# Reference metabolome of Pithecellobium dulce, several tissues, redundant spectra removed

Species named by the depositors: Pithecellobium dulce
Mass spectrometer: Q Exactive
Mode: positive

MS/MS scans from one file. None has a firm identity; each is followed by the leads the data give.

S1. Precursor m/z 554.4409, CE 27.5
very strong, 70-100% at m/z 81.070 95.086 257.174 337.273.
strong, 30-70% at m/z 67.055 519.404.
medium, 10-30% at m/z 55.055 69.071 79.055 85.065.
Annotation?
Ion formula probably C32H60NO6+.
Annotated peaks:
m/z 55.055 C4H7+
m/z 67.055 C5H7+
m/z 69.071 C5H9+
m/z 79.055 C6H7+
m/z 81.070 C6H9+
m/z 85.065 C5H9O+
m/z 95.086 C7H11+
m/z 257.174 C14H25O4+
m/z 337.273 C21H37O3+
m/z 519.404 C32H55O5+ (loss of H2O + NH3)

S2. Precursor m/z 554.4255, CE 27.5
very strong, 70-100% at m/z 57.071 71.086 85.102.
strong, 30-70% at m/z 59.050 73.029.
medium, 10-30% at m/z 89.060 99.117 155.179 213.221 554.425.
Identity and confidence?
Fragments with one fitting formula: 155.179 C11H23+, 99.117 C7H15+, 89.060 C4H9O2+, 85.102 C6H13+, 73.029 C3H5O2+, 71.086 C5H11+. No confident formula. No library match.

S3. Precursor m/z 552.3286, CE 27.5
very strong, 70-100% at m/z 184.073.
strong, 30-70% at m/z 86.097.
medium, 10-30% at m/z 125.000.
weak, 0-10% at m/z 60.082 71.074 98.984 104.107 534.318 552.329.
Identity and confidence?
Tentatively the lipid LPC 18:2;O2 (C26H50NO9P, [M+H]+).
Annotated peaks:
m/z 60.082 C3H10N+
m/z 86.097 C5H12N+
m/z 104.107 C5H14NO+
m/z 125.000 C2H6O4P+
m/z 184.073 C5H15NO4P+
m/z 552.329 C26H51NO9P+ precursor

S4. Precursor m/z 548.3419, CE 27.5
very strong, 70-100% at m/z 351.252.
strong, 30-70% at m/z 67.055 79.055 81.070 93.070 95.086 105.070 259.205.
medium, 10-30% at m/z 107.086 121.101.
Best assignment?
Tentatively the lipid MGMG 18:3;O (C27H46O10, [M+NH4]+).
Annotated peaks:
m/z 67.055 C5H7+
m/z 79.055 C6H7+
m/z 81.070 C6H9+
m/z 93.070 C7H9+
m/z 95.086 C7H11+
m/z 105.070 C8H9+
m/z 107.086 C8H11+
m/z 121.101 C9H13+
m/z 259.205 C18H27O+
m/z 351.252 C21H35O4+ (loss of C6H15NO6)

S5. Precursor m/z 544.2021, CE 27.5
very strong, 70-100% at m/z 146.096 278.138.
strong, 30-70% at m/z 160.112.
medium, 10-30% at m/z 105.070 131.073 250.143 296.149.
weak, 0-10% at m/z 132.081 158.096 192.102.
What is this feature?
Ion formula probably C24H34NO13+.
Annotated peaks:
m/z 105.070 C8H9+
m/z 131.073 C9H9N+•
m/z 132.081 C9H10N+
m/z 146.096 C10H12N+
m/z 158.096 C11H12N+
m/z 160.112 C11H14N+
m/z 192.102 C11H14NO2+
m/z 250.143 C14H20NO3+
m/z 278.138 C15H20NO4+
m/z 296.149 C15H22NO5+

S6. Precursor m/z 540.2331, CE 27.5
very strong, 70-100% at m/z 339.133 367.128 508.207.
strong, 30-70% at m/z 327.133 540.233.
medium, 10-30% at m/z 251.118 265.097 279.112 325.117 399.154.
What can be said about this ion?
Precursor loses CH4O to 508.207. Ranked ion formulas (unconfirmed): C28H34N3O8+ (score 0.32, explains 100%). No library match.

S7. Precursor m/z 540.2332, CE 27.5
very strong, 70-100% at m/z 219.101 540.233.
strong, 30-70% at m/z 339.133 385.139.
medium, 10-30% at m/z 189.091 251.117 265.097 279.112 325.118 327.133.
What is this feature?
Ion formula probably C28H34N3O8+.
Annotated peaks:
m/z 189.091 C12H13O2+
m/z 219.101 C13H15O3+
m/z 251.117 C16H15N2O+
m/z 265.097 C16H13N2O2+
m/z 279.112 C17H15N2O2+
m/z 325.118 C18H17N2O4+
m/z 327.133 C18H19N2O4+
m/z 339.133 C19H19N2O4+
m/z 385.139 C20H21N2O6+ (loss of C8H13NO2)
m/z 540.233 C28H34N3O8+ precursor

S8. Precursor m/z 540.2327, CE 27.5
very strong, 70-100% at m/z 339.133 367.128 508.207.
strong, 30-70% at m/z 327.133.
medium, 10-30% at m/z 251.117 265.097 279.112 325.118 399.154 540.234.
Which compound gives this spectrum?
Precursor loses CH4O to 508.207. Ranked ion formulas (unconfirmed): C24H40NNaO9P+ (score 0.72, explains 100%). If right, neutral C24H40NO9P, [M+Na]+. Assuming C24H40NNaO9P+: main product ions: 508.207 C23H36NNaO8P+, 399.154 C17H29NaO7P+, 367.128 C16H25NaO6P+, 339.133 C15H25NaO5P+, 327.133 C14H25NaO5P+, 325.118 C14H23NaO5P+, 279.112 C13H21NaO3P+, 265.097 C12H19NaO3P+. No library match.

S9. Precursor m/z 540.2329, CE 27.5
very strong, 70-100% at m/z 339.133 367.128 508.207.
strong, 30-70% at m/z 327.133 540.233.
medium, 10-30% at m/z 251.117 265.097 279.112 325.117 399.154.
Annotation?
Precursor loses CH4O to 508.207. Ranked ion formulas (unconfirmed): C28H34N3O8+ (score 0.32, explains 100%). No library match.

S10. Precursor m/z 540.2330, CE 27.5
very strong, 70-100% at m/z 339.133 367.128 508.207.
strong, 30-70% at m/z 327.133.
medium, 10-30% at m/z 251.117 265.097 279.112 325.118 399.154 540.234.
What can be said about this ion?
Precursor loses CH4O to 508.207. Ranked ion formulas (unconfirmed): C24H40NNaO9P+ (score 0.49, explains 100%); C28H34N3O8+ (score 0.18, explains 94%). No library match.

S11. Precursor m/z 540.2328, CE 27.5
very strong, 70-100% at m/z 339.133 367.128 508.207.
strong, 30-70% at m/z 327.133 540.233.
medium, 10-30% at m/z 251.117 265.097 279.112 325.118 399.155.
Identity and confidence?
Precursor loses CH4O to 508.207. Ranked ion formulas (unconfirmed): C28H34N3O8+ (score 0.34, explains 96%). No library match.

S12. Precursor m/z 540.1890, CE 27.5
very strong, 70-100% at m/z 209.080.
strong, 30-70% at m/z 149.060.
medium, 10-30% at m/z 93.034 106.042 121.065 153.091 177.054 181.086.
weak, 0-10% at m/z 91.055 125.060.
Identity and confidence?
Fragments with one fitting formula: 125.060 C7H9O2+, 121.065 C8H9O+, 93.034 C6H5O+, 91.055 C7H7+. Ranked ion formulas (unconfirmed): C25H34NO10S+ (score 0.34, explains 100%); C19H35NNaO15+ (score 0.17, explains 100%). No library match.

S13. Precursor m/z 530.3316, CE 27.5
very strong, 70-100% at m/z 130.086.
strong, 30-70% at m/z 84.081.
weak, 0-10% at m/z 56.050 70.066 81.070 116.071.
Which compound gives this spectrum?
Ion formula probably C27H48NO9+.
Annotated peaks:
m/z 84.081 C5H10N+
m/z 130.086 C6H12NO2+
Candidates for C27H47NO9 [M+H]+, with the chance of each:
COC1C(O)CCC(CC(C)C(C)OC(=O)C2CCCCN2C(O)C(=O)C2(O)OC(C)CCC2C)C1O, p=0.27
other, p=0.73

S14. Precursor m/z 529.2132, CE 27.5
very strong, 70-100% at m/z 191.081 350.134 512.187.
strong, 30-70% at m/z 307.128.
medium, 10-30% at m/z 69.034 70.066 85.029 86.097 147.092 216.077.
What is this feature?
C22H33N4O11+; most likely C22H29N3O11 as [M+NH4]+. No structure assigned.
Annotated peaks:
m/z 69.034 C4H5O+
m/z 70.066 C4H8N+
m/z 85.029 C4H5O2+
m/z 86.097 C5H12N+
m/z 147.092 C9H11N2+
m/z 191.081 C10H11N2O2+
m/z 216.077 C11H10N3O2+
m/z 307.128 C15H19N2O5+
m/z 350.134 C16H20N3O6+ (loss of C6H13NO5)
m/z 512.187 C22H30N3O11+ (loss of NH3)

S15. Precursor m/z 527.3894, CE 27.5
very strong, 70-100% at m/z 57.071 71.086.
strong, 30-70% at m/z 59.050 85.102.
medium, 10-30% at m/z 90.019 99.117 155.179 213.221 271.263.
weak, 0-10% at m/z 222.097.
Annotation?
Fragments with one fitting formula: 155.179 C11H23+, 99.117 C7H15+, 85.102 C6H13+, 71.086 C5H11+. No confident formula. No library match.
